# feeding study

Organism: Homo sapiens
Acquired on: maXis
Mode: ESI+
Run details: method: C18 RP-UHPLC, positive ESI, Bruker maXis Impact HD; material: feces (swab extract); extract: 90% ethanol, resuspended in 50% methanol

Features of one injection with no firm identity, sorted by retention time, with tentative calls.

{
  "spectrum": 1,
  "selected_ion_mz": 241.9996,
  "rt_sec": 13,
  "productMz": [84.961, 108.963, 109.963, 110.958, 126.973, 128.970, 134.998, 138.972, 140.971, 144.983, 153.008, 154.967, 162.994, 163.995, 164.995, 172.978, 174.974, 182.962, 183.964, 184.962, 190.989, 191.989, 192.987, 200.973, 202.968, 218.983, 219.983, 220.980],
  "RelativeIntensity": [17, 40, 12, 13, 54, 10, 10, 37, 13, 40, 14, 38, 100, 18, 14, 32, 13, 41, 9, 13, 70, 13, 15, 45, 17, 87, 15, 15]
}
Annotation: Likely inorganic or metal-containing ion.

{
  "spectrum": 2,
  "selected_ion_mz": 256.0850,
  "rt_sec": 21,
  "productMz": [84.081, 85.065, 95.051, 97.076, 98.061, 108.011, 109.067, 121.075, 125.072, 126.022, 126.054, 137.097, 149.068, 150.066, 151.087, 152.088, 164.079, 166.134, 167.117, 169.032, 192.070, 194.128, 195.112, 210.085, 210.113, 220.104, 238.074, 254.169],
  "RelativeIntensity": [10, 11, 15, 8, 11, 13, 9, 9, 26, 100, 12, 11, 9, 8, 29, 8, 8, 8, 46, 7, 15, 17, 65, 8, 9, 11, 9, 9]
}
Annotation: Candidate ion formulas, none certain: C11H15ClN3O2+ (68% of fragment height). Mass differences fit CH2O2 + H2O to 192.070. Fragments with one fitting formula: 98.061 C5H8NO+, 84.081 C5H10N+.

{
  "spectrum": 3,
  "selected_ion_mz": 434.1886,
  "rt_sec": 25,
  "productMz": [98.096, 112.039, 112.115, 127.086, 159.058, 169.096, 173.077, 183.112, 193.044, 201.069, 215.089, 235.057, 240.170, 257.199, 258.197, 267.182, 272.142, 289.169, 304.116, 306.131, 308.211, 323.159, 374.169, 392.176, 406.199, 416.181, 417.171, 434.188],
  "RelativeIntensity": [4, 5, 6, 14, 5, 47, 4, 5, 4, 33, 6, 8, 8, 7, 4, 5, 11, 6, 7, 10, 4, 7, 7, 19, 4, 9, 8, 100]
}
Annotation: C17H32N5O4S2+; most likely C17H31N5O4S2 as [M+H]+. No structure assigned. This scan alone may not settle the call.

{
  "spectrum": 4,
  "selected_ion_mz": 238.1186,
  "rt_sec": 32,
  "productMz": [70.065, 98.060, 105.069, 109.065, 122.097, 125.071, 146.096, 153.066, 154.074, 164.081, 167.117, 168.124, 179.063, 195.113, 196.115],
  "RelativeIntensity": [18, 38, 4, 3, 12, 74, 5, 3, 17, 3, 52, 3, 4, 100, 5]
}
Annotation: Tentative composition C11H16N3O3+.

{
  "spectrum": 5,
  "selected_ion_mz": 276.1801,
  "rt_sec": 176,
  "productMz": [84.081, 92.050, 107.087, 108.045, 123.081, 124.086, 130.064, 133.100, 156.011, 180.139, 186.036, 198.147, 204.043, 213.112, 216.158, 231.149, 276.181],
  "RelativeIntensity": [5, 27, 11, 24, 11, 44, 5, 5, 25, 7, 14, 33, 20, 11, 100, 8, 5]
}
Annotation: Candidate ion formulas, none certain: C13H26NO5+ (71% of fragment height). Assuming C13H26NO5+: main product ions: 216.158 C11H22NO3+, 198.147 C11H20NO2+. Mass differences fit C2H4O2 to 216.158.

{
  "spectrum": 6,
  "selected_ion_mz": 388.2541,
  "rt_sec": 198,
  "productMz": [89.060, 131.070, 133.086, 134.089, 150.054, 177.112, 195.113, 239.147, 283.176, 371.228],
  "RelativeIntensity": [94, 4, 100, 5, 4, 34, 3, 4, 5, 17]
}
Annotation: [M+NH4]+ of C16H34O9, probably Octaethylene glycol, OCCOCCOCCOCCOCCOCCOCCOCCO. Likely class: Organooxygen compounds.
Chance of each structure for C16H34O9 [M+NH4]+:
Octaethylene glycol, OCCOCCOCCOCCOCCOCCOCCOCCO: 0.89
other: 0.11

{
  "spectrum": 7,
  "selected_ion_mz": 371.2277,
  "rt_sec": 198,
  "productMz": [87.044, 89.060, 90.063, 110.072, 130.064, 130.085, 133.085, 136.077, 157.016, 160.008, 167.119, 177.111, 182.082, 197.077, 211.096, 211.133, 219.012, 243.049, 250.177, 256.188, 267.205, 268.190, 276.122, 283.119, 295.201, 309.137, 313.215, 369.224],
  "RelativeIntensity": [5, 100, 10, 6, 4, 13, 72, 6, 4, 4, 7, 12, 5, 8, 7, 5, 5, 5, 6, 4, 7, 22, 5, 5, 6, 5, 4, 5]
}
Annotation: Tentatively Octaethylene glycol, OCCOCCOCCOCCOCCOCCOCCOCCO (C16H34O9, [M+H]+). This ion alone may not settle the call.

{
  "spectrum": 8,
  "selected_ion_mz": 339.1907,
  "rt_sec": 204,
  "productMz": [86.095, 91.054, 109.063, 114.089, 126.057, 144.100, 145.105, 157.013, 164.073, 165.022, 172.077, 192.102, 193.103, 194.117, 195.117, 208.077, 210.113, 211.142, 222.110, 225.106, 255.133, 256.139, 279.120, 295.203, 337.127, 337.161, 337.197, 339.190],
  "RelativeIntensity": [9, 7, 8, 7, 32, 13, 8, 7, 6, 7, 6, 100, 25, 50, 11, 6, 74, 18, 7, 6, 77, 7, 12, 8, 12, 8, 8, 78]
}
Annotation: Candidate ion formulas, none certain: C17H27N2O5+ (71% of fragment height). Fragments with one fitting formula: 86.095 C5H12N+.

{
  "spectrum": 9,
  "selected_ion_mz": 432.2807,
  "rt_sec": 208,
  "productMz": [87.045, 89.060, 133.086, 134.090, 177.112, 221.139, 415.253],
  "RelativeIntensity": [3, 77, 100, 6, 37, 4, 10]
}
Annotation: [M+NH4]+ of C18H38O10, probably Nonaethylene glycol, OCCOCCOCCOCCOCCOCCOCCOCCOCCO. Likely class: Organooxygen compounds.
Chance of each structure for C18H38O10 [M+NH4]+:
Nonaethylene glycol, OCCOCCOCCOCCOCCOCCOCCOCCOCCO: 0.88
other: 0.12

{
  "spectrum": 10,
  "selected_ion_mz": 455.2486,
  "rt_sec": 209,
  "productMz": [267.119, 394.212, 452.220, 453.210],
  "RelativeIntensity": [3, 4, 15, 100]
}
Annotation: The ion is C20H39O11+. This scan alone may not settle the call. Some main peaks are unassigned, so the spectrum may be mixed.

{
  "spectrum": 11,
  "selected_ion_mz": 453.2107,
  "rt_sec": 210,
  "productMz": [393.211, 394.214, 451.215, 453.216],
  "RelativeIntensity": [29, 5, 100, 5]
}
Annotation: Tentative composition C18H38KO10+. This ion alone may not settle the call. Some main peaks are unassigned, so the spectrum may be mixed.

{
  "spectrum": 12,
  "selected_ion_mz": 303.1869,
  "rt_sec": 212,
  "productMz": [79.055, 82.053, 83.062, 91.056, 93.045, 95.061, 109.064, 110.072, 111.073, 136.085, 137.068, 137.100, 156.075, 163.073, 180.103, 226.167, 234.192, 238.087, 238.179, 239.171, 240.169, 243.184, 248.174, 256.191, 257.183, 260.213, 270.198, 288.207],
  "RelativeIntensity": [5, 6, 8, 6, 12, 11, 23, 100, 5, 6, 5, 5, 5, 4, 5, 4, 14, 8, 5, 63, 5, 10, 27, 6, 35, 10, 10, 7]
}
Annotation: Mass differences fit CH2O2 to 257.183, CH2O2 + H2O to 239.171. Fragments with one fitting formula: 95.061 C5H7N2+.

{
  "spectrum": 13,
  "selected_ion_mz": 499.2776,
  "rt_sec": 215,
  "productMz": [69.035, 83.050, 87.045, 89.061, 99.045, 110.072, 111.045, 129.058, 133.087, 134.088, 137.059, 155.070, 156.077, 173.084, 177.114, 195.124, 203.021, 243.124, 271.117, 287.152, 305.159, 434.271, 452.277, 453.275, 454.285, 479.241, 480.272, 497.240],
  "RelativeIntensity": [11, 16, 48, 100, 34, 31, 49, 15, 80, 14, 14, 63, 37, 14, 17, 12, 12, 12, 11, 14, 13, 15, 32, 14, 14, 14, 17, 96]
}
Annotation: C22H43O12+; most likely C22H42O12 as [M+H]+. No structure assigned. This scan alone may not settle the call.
Chance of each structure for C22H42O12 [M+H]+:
OCCOCCOCCOCCOC1COC2C(OCCOCCOCCOCCO)COC12: 0.16
O=C(CCCCC(=O)OCCOCCOCCOCCO)OCCOCCOCCOCCO: 0.16
other: 0.68

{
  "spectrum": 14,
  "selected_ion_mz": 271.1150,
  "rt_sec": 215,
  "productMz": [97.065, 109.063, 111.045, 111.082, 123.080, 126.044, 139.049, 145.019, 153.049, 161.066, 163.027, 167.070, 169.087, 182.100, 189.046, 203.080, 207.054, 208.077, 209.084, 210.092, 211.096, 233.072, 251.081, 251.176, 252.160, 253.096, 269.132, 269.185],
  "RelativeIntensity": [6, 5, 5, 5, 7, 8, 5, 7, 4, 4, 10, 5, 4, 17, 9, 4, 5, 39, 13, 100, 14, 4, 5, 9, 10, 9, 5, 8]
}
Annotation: Tentative composition C11H20NaO6+. The call may need more than this one scan. Some main peaks are unassigned, so the spectrum may be mixed.

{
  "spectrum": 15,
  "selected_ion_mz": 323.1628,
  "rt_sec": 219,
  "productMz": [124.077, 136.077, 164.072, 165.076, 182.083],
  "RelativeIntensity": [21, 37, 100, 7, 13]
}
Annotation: Tentative composition C16H23N2O5+.
